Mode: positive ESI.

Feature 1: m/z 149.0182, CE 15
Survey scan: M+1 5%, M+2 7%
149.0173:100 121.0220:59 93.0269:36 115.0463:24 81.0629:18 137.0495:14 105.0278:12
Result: Losses from the precursor: CO to 121.0220, CO2 to 105.0278. Elutes at 682 s.

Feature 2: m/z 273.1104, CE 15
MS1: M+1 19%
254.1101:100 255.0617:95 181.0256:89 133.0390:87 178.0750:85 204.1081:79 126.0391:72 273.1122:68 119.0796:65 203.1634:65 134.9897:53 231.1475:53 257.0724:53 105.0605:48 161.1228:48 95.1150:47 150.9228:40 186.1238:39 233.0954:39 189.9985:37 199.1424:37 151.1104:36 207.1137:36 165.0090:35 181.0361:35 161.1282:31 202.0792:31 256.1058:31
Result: No confident match or formula. Elutes at 685 s.

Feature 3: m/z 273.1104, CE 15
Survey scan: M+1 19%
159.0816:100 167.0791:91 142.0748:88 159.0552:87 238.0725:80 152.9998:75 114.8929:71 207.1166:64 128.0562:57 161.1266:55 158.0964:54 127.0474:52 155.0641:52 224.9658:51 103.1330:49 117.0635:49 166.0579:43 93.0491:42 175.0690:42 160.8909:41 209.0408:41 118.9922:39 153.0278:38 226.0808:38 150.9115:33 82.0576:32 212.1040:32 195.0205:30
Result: Losses from the precursor: H2O + NH3 to 238.0725, C6H12O6 to 93.0491. Elutes at 685 s.

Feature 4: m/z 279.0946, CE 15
201.0436:100[C12H10OP+ (C6H6 lost)] 279.0931:62[C18H16OP+ precursor] 173.0483:22 171.0321:11 167.0824:10 159.1130:9 190.0787:8 124.9632:8 236.0436:8 195.0242:7 128.0568:7 202.0465:7 156.8603:7 237.0439:6[C15H10OP+ (C3H6 lost)] 109.0954:6 191.1501:6 262.2498:6 196.0568:5 181.1538:5 190.8732:5 183.0321:5 203.0516:5 240.0686:4 138.0916:4 160.9859:4 152.0146:4 163.0947:4
Result: [M+H]+ of C18H15OP; best candidate, uncertain: Triphenylphosphine oxide, O=P(c1ccccc1)(c1ccccc1)c1ccccc1. Elutes at 693 s.
Possible structures for C18H15OP [M+H]+ (probability): Triphenylphosphine oxide, O=P(c1ccccc1)(c1ccccc1)c1ccccc1, p=62%; not listed, p=38%

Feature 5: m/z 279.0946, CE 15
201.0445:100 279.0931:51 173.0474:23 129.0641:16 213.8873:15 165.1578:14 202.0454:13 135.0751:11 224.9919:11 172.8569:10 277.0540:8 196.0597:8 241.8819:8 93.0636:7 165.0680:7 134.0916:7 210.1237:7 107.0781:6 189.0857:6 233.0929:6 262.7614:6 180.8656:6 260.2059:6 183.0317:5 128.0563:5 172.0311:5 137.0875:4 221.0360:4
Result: [M+H]+ of C18H15OP; best candidate, uncertain: Triphenylphosphine oxide, O=P(c1ccccc1)(c1ccccc1)c1ccccc1. Elutes at 693 s.

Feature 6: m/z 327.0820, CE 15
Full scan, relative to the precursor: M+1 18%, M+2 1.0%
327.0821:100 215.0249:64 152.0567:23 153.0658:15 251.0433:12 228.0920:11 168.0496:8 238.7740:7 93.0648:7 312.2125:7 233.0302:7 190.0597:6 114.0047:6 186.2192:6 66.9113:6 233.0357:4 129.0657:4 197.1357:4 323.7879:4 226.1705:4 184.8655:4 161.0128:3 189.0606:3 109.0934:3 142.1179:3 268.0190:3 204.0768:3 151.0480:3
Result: Tentative formulas, best first: C14H19N2O3S2+ (score 0.23, explains 69%). Elutes at 694 s.

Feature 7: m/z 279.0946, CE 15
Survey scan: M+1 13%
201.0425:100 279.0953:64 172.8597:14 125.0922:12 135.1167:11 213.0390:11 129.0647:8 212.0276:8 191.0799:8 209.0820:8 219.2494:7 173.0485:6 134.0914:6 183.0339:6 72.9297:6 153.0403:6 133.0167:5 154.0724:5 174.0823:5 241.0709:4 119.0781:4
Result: Ion formula probably C18H16OP+. Some main peaks are unassigned, so the spectrum may be mixed. Elutes at 699 s.

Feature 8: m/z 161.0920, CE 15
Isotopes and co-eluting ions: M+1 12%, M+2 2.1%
133.0597:100[C4H9N2O3+ (C2H4 lost)] 77.0310:61 105.0287:43[C2H5N2O3+ (C4H8 lost)] 105.0252:29 132.0474:19 133.0438:14 115.0485:13[C4H7N2O2+ (C2H6O lost)] 143.0813:11[C6H11N2O2+ (H2O lost)] 90.0378:10 118.0361:10 155.8800:10 77.0345:10 121.0949:9 130.1608:9 122.0619:8 91.0474:7 128.0535:7 80.9002:6 105.0609:6 105.0098:5 130.0681:5 161.0928:5[C6H13N2O3+ precursor] 133.8392:4
Result: Ion formula probably C6H13N2O3+. This scan alone may not settle the call. Elutes at 702 s.

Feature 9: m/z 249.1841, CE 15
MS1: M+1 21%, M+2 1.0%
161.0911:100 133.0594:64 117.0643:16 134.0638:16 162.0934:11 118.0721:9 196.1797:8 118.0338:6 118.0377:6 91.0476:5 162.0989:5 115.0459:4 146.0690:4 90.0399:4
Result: Ion formula probably C16H25O2+. The call may need more than this one scan. Some main peaks are unassigned, so the spectrum may be mixed. Elutes at 702 s.

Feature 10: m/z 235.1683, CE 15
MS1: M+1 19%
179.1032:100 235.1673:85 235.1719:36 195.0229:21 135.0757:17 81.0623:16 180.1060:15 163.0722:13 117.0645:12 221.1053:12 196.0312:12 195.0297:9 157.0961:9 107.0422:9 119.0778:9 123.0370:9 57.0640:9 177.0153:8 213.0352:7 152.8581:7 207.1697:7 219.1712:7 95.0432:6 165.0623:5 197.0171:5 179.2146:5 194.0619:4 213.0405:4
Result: Ion formula probably C15H23O2+. The call may need more than this one scan. Some main peaks are unassigned, so the spectrum may be mixed. Elutes at 702 s.

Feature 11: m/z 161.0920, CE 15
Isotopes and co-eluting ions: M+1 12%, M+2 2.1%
133.0598:100[C4H9N2O3+ (C2H4 lost)] 105.0276:51[C2H5N2O3+ (C4H8 lost)] 77.0309:50 118.0357:49 128.0562:46 90.0379:30 161.0910:19[C6H13N2O3+ precursor] 133.0444:14 135.0253:14 90.0408:13 123.0840:11 81.9306:9 105.0633:8 121.0577:8 135.0755:6[C4H11N2O3+ (C2H2 lost)] 134.0643:6 91.0497:5[C2H7N2O2+ (C4H6O lost)]
Result: Ion formula probably C6H13N2O3+. Elutes at 702 s.

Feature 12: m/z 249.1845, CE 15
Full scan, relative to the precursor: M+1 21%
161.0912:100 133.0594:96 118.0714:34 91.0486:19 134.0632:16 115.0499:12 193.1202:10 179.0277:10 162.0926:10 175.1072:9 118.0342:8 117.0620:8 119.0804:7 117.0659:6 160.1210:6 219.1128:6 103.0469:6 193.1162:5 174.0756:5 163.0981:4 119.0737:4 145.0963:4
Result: Ion formula probably C16H25O2+. The call may need more than this one scan. Some main peaks are unassigned, so the spectrum may be mixed. Elutes at 703 s.

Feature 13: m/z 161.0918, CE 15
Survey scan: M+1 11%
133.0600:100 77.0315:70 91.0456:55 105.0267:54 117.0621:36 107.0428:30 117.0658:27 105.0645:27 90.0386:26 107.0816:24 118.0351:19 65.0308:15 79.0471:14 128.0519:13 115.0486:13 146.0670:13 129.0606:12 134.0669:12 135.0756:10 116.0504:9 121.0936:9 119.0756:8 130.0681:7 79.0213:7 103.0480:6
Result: Ion formula probably C6H13N2O3+. This scan alone may not settle the call. Some main peaks are unassigned, so the spectrum may be mixed. Elutes at 704 s.

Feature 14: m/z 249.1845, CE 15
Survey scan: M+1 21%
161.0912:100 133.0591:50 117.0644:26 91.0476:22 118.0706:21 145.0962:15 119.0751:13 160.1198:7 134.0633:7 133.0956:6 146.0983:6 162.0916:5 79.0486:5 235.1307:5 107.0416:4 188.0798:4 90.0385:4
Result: Ion formula probably C16H25O2+. The call may need more than this one scan. Some main peaks are unassigned, so the spectrum may be mixed. Elutes at 704 s.

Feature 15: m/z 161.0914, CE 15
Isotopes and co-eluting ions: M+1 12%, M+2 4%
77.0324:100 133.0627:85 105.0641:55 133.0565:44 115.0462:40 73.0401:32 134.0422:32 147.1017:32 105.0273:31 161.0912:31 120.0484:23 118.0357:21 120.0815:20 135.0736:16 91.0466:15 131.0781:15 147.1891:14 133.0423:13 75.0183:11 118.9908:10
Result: Ion formula probably C6H13N2O3+. This scan alone may not settle the call. Some main peaks are unassigned, so the spectrum may be mixed. Elutes at 705 s.

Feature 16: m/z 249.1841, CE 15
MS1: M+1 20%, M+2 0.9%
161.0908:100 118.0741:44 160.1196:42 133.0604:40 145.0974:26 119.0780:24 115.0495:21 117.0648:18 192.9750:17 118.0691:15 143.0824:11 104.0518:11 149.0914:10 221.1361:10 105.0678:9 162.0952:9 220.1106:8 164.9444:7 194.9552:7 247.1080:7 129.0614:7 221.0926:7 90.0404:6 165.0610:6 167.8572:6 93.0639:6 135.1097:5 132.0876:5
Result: Ion formula probably C16H25O2+. The call may need more than this one scan. Some main peaks are unassigned, so the spectrum may be mixed. Elutes at 706 s.

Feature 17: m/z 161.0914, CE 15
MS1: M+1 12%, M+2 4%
105.0272:100[C2H5N2O3+ (C4H8 lost)] 146.0670:73 145.0976:45 133.0564:28 128.0570:22 133.0981:22[C5H13N2O2+ (CO lost)] 118.0349:21 105.0629:18 127.0511:14[C5H7N2O2+ (CH6O lost)] 133.0476:13 72.9309:12 150.0115:12
Result: Ion formula probably C6H13N2O3+. This scan alone may not settle the call. Elutes at 706 s.

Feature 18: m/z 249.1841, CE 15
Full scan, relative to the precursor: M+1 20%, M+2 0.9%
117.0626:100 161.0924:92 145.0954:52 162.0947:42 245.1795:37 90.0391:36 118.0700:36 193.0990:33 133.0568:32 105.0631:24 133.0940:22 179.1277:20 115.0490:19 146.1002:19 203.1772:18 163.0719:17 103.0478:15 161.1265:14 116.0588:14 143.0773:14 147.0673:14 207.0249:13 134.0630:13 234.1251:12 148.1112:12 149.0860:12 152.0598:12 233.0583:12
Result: Ion formula probably C16H25O2+. The call may need more than this one scan. Some main peaks are unassigned, so the spectrum may be mixed. Elutes at 707 s.

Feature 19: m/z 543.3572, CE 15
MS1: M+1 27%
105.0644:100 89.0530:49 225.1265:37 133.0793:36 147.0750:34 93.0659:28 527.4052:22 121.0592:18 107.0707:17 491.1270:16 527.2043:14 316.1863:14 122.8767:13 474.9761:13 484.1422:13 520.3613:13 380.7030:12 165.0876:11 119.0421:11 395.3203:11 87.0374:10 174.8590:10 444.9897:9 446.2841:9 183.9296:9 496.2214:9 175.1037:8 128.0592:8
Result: Likely multiply charged ion. Another ion of the same compound would help confirm this. Elutes at 708 s.

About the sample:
Instrument: Waters SYNAPT G2-S
